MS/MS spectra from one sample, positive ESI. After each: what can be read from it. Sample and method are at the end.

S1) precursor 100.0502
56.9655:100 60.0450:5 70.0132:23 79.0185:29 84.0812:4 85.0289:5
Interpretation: Ion formula probably C3H6N3O+. A better scan would help confirm this. Much of the strong signal is not assigned to this ion. RT = 4.8 min

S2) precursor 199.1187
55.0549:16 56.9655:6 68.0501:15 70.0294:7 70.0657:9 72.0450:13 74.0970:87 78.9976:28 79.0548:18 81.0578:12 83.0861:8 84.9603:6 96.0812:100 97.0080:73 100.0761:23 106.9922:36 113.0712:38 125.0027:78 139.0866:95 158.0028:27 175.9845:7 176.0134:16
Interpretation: C8H15N4O2+; most likely C8H14N4O2 as [M+H]+. No structure assigned. RT = 4.9 min.
Fragment ions: 55.0549 = C4H7+; 68.0501 = C4H6N+; 70.0294 = C3H4NO+; 70.0657 = C4H8N+; 72.0450 = C3H6NO+; 74.0970 = C4H12N+; 79.0548 = C6H7+; 83.0861 = C6H11+; 96.0812 = C6H10N+; 100.0761 = C5H10NO+ (loss of C3H5N3O); 113.0712 = C5H9N2O+ (loss of C3H6N2O); 139.0866 = C7H11N2O+ (loss of CH4N2O)

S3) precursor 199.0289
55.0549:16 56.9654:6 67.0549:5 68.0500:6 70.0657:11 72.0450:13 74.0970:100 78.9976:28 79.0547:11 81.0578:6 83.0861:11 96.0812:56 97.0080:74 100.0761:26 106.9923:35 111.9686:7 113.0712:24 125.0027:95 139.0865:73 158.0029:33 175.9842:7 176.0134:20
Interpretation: Small ions: 79.0547 C6H7+, 72.0450 C3H6NO+, 68.0500 C4H6N+, 67.0549 C5H7+, 55.0549 C4H7+. No confident formula. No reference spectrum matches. RT = 4.9 min

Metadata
Species: Arabidopsis thaliana
Instrument: Q Exactive
Run details: method: C18 reverse phase, positive ESI, Q Exactive; genotype: wild type (Col); extract: methanol-water (1:1); time: 6 h after wounding; material: leaves; setting: far-red enriched light; treatment: wounding
Data set: Athaliana WT mutant 0-6h positive mode
